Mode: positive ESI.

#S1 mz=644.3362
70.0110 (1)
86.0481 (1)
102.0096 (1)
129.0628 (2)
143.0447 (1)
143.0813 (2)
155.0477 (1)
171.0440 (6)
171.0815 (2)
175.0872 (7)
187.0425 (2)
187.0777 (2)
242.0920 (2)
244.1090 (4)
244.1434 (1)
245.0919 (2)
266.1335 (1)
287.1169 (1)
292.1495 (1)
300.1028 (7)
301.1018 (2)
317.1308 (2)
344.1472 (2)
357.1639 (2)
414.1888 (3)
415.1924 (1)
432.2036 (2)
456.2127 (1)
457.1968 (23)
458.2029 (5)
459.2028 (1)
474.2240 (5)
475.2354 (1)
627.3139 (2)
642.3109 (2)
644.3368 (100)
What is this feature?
No confident match or formula. Eluted at 1.0 min.

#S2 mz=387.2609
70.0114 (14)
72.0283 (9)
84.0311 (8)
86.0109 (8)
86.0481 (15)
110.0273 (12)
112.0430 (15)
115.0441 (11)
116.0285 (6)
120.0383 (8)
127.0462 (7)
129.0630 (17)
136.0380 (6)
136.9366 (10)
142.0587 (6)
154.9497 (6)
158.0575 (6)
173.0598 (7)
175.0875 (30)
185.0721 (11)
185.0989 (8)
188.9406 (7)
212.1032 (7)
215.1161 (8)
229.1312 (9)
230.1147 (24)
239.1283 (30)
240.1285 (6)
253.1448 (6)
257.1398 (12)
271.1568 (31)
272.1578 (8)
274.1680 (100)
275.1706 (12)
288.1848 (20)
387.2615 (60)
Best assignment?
Tentative formulas, best first: C18H35N4O5+, score 0.09. Eluted at 1.6 min.

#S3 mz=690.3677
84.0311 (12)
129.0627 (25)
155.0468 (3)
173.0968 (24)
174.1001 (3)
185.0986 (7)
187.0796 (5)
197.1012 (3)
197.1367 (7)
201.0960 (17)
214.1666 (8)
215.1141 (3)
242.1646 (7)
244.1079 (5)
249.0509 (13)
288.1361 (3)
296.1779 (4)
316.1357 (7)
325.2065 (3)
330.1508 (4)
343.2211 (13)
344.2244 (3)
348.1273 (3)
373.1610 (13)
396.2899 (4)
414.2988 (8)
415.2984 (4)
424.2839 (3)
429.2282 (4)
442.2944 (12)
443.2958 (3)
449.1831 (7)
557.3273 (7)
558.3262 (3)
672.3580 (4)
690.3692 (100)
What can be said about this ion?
Losses from the precursor: H2O to 672.3580, C5H8O4 to 558.3262. Eluted at 1.6 min.

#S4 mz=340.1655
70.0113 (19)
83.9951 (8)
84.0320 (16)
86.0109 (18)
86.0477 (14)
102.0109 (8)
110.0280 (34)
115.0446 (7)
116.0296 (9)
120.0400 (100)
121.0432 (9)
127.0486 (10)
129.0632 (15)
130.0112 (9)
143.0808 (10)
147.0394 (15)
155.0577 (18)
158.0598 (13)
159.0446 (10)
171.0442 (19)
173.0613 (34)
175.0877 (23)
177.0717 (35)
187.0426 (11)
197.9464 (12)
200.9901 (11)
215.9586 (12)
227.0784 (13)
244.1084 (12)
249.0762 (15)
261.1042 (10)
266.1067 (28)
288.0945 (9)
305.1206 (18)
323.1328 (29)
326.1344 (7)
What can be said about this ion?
No annotation. Eluted at 1.6 min.

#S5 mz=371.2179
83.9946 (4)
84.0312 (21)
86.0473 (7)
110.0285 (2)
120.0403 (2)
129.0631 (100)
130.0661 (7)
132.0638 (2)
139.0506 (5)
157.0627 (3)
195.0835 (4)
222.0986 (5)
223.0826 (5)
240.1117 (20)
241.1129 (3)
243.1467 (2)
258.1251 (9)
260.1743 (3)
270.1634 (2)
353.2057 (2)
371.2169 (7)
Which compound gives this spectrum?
Unknown. Eluted at 1.9 min.

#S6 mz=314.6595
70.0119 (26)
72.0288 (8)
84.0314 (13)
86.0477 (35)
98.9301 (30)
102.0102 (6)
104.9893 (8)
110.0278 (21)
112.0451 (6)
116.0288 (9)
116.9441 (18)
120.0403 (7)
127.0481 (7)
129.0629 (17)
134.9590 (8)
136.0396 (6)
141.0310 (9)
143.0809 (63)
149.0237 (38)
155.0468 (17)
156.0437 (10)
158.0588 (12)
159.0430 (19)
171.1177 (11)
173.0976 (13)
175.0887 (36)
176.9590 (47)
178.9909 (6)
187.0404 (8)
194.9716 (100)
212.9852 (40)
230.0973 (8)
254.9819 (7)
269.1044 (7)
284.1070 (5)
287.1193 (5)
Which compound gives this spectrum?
No confident match or formula. Eluted at 2.1 min.

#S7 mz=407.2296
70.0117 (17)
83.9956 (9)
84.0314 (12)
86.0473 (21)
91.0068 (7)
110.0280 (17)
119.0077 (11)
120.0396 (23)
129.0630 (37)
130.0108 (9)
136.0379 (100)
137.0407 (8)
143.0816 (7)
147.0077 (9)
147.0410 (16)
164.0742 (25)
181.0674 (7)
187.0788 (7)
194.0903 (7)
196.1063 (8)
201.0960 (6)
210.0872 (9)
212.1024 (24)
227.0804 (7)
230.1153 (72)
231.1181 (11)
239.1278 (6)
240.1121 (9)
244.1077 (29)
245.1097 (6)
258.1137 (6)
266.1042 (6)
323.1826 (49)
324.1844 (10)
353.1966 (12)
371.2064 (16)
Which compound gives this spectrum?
Losses from the precursor: 2 H2O to 371.2064, 3 H2O to 353.1966. Eluted at 2.5 min.

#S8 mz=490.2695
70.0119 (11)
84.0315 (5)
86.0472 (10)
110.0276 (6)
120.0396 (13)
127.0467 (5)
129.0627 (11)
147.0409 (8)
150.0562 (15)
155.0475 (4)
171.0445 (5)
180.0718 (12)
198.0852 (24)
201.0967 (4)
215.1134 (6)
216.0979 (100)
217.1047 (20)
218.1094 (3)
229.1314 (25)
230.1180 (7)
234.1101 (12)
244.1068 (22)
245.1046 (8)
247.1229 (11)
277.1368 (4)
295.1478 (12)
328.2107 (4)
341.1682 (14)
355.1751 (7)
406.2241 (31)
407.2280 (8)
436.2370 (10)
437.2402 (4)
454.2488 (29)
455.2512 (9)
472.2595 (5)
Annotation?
Losses from the precursor: 2 H2O to 454.2488, 3 H2O to 436.2370. Eluted at 2.6 min.

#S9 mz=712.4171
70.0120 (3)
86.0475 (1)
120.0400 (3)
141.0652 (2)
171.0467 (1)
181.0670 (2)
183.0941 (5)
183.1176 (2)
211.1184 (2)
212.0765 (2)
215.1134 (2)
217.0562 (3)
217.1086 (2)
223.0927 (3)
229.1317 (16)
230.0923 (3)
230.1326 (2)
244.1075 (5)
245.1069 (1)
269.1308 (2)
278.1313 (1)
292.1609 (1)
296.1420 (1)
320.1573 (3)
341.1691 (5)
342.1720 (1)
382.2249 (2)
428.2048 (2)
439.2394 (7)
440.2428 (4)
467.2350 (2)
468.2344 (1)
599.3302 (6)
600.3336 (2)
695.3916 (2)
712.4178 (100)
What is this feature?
Losses from the precursor: NH3 to 695.3916. Eluted at 3.2 min.

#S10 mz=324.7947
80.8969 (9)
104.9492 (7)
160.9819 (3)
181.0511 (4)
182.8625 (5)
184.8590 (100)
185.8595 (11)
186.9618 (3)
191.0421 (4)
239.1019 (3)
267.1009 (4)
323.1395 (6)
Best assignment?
Reads as inorganic or metal-containing ion. Eluted at 7.4 min.

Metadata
Mass spectrometer: impact HD
Sample metadata: setting: anaerobic; time: 48 h; run type: medium control; medium: diluted BHI; extract: 50% methanol-water; treatment: coffee extract
Data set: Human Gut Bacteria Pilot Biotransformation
Keywords: Anaerobic bacteria, human gut microbiome
MassIVE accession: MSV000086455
